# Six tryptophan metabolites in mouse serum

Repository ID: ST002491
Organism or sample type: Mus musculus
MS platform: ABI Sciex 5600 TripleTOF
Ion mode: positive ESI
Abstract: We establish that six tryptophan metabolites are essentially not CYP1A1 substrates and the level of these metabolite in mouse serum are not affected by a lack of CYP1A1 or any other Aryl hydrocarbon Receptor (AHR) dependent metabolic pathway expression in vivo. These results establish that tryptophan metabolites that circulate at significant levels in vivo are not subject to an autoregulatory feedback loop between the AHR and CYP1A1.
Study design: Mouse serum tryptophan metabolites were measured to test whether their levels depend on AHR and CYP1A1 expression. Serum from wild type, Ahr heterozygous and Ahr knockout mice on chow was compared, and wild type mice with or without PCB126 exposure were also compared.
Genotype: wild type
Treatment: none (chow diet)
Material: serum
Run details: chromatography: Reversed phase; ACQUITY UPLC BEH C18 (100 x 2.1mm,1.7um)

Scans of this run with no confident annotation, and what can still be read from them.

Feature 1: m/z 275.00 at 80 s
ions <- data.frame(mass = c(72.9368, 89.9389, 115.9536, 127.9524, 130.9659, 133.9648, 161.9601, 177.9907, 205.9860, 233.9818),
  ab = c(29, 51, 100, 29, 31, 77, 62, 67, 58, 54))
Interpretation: Likely inorganic or metal-containing ion.

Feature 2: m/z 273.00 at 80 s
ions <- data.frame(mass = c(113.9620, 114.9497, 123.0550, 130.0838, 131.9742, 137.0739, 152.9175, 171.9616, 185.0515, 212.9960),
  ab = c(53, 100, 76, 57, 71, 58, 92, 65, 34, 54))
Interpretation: Likely inorganic or metal-containing ion. This scan alone may not settle the call.

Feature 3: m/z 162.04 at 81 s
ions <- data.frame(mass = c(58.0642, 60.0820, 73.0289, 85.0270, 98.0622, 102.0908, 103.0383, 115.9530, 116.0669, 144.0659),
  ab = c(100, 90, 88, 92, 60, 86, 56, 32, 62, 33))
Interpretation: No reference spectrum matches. Formula: undetermined. Fragments with one fitting formula: 73.0289 C3H5O2+.

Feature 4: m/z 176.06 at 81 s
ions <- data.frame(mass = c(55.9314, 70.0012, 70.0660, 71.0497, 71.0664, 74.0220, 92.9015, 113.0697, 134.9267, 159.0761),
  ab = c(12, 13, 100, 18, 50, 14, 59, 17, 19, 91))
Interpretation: Likely inorganic or metal-containing ion. This scan alone may not settle the call.

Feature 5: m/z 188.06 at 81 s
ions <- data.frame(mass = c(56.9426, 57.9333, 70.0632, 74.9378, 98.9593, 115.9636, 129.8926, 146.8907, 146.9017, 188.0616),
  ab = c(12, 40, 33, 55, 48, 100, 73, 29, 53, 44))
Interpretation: Likely inorganic or metal-containing ion.

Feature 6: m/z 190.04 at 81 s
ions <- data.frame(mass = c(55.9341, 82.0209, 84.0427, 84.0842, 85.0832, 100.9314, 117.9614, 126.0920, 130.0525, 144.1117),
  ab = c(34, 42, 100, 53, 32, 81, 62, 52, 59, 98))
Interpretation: Likely inorganic or metal-containing ion. This scan alone may not settle the call.

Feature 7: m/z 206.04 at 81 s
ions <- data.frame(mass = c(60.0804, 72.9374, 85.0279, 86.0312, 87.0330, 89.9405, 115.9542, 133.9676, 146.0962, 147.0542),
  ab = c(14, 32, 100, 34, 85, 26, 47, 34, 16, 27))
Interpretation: Likely inorganic or metal-containing ion. This scan alone may not settle the call.

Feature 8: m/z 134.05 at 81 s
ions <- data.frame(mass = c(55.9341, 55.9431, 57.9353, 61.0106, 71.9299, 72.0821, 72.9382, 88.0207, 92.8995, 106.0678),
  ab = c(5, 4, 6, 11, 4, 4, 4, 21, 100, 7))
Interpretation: Likely inorganic or metal-containing ion. This scan alone may not settle the call. The spectrum may be mixed.

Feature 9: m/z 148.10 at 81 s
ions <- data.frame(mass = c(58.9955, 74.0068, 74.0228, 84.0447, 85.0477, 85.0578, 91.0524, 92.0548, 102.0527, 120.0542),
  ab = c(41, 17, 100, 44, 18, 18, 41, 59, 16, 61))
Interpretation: Likely inorganic or metal-containing ion. This scan alone may not settle the call.

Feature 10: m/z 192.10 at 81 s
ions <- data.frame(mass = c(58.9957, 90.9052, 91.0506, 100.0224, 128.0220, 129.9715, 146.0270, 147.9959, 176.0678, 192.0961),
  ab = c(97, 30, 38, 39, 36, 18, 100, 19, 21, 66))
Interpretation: Likely inorganic or metal-containing ion. This scan alone may not settle the call.

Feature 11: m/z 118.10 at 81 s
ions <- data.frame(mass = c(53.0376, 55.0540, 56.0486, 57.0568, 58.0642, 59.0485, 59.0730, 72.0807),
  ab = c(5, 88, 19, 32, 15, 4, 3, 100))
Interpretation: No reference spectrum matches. Formula: undetermined.

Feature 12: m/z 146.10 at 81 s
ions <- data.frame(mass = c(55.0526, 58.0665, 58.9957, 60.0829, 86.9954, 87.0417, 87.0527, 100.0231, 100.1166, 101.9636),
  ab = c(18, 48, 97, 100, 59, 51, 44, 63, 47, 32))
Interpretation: Likely inorganic or metal-containing ion. This scan alone may not settle the call.

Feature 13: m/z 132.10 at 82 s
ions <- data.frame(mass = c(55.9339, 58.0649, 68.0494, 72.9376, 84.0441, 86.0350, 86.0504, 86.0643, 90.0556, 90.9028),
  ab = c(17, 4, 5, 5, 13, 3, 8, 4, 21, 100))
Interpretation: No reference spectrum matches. Formula: undetermined.

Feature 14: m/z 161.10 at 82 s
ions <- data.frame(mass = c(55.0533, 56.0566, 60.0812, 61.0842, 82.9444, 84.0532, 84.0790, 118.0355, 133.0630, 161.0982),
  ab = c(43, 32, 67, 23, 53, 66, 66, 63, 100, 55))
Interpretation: Likely inorganic or metal-containing ion. This scan alone may not settle the call.

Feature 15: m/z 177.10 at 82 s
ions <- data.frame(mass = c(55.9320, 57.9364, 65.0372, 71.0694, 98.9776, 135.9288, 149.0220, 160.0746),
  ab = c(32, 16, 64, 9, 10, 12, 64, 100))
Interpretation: Likely inorganic or metal-containing ion. This scan alone may not settle the call.

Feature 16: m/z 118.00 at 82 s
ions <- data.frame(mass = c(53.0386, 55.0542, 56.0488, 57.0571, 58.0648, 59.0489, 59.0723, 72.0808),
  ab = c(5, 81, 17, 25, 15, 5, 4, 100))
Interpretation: Likely inorganic or metal-containing ion. This scan alone may not settle the call.

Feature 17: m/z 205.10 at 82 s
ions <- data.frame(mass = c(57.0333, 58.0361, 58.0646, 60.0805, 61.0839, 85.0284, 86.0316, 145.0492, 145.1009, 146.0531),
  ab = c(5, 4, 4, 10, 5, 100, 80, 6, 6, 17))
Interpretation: Likely inorganic or metal-containing ion. This scan alone may not settle the call.

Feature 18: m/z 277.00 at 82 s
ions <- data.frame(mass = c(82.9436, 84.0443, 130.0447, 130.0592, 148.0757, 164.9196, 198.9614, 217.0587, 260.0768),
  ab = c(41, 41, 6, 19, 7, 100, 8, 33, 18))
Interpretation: Likely inorganic or metal-containing ion. This scan alone may not settle the call.

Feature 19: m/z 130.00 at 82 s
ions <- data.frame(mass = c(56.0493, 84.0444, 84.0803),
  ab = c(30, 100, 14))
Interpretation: Likely inorganic or metal-containing ion. This scan alone may not settle the call.

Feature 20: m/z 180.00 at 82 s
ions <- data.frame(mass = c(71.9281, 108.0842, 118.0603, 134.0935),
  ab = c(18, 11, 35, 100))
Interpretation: Likely inorganic or metal-containing ion. This scan alone may not settle the call.

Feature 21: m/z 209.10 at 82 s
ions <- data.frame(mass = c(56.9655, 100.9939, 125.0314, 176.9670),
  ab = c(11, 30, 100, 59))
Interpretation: Likely inorganic or metal-containing ion. This scan alone may not settle the call.

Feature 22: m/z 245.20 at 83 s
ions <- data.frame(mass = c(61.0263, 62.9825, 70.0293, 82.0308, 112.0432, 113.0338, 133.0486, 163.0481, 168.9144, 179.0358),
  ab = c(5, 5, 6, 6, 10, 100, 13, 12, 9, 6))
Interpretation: Likely inorganic or metal-containing ion. This scan alone may not settle the call.

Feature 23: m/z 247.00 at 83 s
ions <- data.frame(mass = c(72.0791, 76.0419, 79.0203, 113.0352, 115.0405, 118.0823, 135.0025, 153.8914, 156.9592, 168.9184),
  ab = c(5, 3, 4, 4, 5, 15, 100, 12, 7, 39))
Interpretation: Likely inorganic or metal-containing ion. This scan alone may not settle the call.

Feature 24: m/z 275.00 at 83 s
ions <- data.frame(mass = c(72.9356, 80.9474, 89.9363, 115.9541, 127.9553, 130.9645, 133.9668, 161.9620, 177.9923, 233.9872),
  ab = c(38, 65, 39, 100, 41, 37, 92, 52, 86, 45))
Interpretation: Likely inorganic or metal-containing ion.

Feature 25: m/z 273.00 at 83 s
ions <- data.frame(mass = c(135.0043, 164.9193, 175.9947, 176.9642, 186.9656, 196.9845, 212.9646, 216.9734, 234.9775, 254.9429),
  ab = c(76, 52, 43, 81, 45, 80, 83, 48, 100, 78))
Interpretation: Likely inorganic or metal-containing ion. This scan alone may not settle the call.

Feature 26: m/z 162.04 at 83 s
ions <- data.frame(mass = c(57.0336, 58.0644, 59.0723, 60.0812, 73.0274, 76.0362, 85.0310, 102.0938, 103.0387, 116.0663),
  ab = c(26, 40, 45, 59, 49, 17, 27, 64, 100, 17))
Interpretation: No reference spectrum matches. Formula: undetermined. Fragments with one fitting formula: 103.0387 C4H7O3+, 57.0336 C3H5O+.

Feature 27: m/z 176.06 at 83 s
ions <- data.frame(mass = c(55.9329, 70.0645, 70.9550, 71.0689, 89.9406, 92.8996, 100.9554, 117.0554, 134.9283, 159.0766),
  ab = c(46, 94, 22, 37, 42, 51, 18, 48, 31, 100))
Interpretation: Likely inorganic or metal-containing ion. This scan alone may not settle the call.

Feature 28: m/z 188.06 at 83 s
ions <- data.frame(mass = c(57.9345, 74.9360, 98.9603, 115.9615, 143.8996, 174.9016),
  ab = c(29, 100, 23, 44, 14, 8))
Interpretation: Likely inorganic or metal-containing ion.

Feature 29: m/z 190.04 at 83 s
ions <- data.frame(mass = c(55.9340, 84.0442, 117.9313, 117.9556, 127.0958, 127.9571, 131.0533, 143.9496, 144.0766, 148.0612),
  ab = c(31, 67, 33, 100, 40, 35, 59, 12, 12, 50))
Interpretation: Likely inorganic or metal-containing ion. This scan alone may not settle the call.

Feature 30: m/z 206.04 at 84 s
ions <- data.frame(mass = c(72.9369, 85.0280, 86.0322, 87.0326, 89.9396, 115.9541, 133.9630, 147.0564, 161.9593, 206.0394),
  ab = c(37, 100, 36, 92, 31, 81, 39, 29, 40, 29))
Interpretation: Likely inorganic or metal-containing ion.

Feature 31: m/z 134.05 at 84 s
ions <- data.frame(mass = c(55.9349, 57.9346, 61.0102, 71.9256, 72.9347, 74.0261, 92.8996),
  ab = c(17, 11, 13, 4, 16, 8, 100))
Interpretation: Likely inorganic or metal-containing ion.

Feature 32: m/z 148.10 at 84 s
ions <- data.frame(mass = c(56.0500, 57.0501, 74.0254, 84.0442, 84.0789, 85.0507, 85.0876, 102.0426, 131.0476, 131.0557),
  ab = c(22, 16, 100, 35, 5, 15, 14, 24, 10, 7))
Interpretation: Likely inorganic or metal-containing ion. This scan alone may not settle the call.

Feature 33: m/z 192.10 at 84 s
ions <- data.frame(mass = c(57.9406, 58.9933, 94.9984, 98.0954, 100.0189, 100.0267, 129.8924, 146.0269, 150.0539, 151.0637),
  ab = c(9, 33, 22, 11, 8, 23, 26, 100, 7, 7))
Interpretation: Likely inorganic or metal-containing ion. This scan alone may not settle the call. The spectrum may be mixed.

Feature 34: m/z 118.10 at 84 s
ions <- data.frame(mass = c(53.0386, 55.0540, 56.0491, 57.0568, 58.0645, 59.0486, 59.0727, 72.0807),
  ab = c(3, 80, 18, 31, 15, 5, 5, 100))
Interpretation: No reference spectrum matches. Formula: undetermined.
